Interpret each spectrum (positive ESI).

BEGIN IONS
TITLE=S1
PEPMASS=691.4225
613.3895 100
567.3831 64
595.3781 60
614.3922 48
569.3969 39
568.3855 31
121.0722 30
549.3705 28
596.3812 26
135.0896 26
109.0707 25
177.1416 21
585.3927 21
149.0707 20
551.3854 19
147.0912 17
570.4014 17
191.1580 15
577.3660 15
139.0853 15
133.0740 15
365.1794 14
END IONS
Tentative composition C42H59O8+. This scan alone may not settle the call. Observed at 371 s.

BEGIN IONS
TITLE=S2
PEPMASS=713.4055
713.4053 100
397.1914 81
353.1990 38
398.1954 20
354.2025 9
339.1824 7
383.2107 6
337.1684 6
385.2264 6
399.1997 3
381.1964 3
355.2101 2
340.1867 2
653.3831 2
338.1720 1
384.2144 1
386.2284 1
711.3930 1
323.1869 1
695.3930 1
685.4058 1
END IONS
Tentative composition C42H58NaO8+. Another ion of the same compound would help confirm this. Observed at 372 s.

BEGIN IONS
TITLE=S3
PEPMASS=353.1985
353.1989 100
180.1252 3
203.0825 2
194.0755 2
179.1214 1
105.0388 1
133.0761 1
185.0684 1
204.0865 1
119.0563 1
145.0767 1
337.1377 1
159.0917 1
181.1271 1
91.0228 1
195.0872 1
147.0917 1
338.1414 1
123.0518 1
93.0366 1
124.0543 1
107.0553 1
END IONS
Not annotated. Observed at 373 s.

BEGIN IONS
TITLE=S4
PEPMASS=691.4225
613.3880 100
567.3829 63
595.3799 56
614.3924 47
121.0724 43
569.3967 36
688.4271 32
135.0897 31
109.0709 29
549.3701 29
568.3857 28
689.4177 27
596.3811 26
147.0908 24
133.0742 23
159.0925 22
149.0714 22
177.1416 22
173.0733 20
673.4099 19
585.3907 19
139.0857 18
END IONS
Tentative composition C42H59O8+. This scan alone may not settle the call. Observed at 373 s.

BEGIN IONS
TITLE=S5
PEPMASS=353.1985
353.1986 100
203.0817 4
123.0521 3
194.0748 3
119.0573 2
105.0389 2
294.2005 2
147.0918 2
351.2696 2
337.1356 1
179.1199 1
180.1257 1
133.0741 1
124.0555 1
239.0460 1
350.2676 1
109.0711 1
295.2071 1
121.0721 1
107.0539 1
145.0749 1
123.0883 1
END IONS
No annotation. Observed at 374 s.

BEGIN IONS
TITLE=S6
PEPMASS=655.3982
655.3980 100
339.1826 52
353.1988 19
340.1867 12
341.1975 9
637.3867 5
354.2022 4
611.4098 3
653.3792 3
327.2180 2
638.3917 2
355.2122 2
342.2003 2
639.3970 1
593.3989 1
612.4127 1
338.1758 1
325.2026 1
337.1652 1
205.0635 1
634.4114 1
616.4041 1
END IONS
Likely formula C40H56O6 ([M+Na]+, ion C40H56NaO6+). Observed at 374 s.

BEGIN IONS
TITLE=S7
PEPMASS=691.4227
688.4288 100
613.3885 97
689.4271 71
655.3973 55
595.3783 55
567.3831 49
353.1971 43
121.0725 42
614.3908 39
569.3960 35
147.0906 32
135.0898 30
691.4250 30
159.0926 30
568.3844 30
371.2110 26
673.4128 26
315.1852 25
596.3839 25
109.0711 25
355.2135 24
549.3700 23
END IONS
Tentative composition C42H59O8+. This scan alone may not settle the call. Observed at 375 s.

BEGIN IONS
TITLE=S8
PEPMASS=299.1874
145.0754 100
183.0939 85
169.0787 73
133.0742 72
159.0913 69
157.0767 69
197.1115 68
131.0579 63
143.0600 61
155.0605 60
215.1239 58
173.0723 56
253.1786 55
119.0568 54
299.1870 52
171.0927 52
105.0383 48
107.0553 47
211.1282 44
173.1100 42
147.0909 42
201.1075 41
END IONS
Fragments with one fitting formula: 145.0754 C9H9N2+, 143.0600 C9H7N2+. Observed at 376 s.

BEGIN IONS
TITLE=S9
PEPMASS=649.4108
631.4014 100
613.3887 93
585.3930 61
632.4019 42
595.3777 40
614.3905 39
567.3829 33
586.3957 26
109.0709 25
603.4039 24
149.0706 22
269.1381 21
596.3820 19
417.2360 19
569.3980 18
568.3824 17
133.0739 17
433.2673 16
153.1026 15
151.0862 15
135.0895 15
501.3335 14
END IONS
Tentative composition C40H57O7+. Observed at 378 s.

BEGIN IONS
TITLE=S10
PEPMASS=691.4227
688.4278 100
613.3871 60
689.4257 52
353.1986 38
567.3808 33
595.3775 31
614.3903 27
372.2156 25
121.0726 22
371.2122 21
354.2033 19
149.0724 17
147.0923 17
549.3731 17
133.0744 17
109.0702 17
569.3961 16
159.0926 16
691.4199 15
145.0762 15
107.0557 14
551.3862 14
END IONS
Tentative composition C42H59O8+. This scan alone may not settle the call. Much of the strong signal is not assigned to this ion. Observed at 379 s.

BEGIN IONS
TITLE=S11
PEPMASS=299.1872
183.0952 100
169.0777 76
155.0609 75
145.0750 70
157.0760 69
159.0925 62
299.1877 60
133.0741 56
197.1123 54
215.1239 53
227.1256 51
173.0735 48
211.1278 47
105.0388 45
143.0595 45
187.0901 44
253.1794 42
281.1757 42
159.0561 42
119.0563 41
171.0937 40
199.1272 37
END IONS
Neutral losses: H2O to 281.1757. Fragments with one fitting formula: 157.0760 C10H9N2+, 155.0609 C10H7N2+. Observed at 381 s.

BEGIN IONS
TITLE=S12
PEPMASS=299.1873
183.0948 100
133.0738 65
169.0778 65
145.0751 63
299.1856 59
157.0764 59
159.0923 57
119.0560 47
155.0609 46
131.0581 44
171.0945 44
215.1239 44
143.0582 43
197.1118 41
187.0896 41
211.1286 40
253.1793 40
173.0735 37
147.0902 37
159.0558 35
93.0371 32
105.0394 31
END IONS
Fragments with one fitting formula: 157.0764 C10H9N2+, 155.0609 C10H7N2+. Observed at 382 s.

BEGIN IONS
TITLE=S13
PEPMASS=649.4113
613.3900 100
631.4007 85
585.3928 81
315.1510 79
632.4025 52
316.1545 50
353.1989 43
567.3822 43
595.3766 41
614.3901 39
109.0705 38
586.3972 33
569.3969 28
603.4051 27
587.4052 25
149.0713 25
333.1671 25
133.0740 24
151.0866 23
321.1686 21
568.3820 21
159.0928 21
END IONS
Tentative composition C40H57O7+. This scan alone may not settle the call. Observed at 382 s.

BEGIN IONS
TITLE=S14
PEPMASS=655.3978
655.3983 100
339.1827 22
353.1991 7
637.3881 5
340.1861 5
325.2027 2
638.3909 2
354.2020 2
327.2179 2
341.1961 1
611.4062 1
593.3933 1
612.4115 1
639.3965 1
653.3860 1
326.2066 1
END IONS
Likely formula C40H56O6 ([M+Na]+, ion C40H56NaO6+). Observed at 386 s.

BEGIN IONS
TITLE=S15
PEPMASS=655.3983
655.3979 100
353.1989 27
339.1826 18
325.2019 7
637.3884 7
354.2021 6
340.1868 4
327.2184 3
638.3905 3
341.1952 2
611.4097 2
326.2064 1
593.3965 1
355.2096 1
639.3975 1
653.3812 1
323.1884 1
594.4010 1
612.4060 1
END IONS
Likely formula C40H56O6 ([M+Na]+, ion C40H56NaO6+). Observed at 387 s.

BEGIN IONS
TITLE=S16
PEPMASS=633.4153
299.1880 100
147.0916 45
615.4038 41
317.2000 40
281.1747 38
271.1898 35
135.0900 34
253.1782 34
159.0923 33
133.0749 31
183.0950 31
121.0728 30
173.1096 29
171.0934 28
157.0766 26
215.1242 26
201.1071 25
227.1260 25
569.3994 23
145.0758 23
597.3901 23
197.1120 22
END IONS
Tentative composition C40H57O6+. Another ion of the same compound would help confirm this. Much of the strong signal is not assigned to this ion. Observed at 387 s.

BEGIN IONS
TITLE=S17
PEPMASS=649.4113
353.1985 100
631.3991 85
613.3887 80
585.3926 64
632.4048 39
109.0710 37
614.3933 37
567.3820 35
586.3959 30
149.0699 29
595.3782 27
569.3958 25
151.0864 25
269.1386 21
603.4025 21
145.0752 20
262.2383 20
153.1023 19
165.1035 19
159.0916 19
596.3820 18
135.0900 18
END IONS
Tentative composition C40H57O7+. Observed at 388 s.

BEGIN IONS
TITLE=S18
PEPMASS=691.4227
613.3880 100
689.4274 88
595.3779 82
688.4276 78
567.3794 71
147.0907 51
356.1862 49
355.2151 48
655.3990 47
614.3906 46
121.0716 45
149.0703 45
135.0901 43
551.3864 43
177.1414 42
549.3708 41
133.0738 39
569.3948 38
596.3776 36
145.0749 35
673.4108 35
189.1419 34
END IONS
Neutral losses: H2O to 673.4108, 2 H2O to 655.3990. Observed at 389 s.

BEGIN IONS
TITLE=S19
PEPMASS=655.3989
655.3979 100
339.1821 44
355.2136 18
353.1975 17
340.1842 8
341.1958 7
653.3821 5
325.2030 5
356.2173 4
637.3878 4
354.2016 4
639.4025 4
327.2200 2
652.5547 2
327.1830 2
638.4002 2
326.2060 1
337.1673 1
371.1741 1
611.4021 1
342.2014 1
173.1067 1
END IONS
Tentative composition C40H56NaO6+. Observed at 389 s.

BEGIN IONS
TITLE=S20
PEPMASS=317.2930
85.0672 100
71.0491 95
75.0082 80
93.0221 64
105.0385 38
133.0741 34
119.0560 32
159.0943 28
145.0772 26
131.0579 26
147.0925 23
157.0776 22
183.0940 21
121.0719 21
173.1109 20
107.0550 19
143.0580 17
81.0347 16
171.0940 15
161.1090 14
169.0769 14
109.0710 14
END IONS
Fragments with one fitting formula: 75.0082 C2H3O3+, 71.0491 C4H7O+. Observed at 391 s.

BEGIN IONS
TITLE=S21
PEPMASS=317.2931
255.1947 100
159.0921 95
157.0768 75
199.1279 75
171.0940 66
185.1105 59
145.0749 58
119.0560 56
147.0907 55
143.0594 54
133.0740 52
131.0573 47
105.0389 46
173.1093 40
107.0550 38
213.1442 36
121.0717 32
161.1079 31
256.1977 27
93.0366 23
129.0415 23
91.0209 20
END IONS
Unassigned. Observed at 395 s.

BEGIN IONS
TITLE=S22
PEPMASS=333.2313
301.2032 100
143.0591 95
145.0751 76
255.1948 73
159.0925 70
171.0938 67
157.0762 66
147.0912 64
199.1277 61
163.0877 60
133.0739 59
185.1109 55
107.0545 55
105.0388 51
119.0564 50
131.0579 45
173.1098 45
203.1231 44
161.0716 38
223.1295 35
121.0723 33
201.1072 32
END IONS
Fragments with one fitting formula: 157.0762 C10H9N2+. Observed at 396 s.

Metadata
Organism or sample type: Sarcophyton glaucum
Acquired on: maXis
Study design: Soft coral Sarcophyton colonies were collected at many reef sites and extracted for untargeted LC-MS/MS metabolomics. The design allows comparison of chemistry between two species and between genetic clades of S. glaucum.
This injection: extract: dichloromethane-methanol (1:1); material: soft coral tissue, dried; latitude and longitude as deposited: 7.27 N, 134.53 E; genotype: clade F; method: C18 reverse phase, ESI positive, maXis
Study: Sarcophyton coral samples from Palau
Accession: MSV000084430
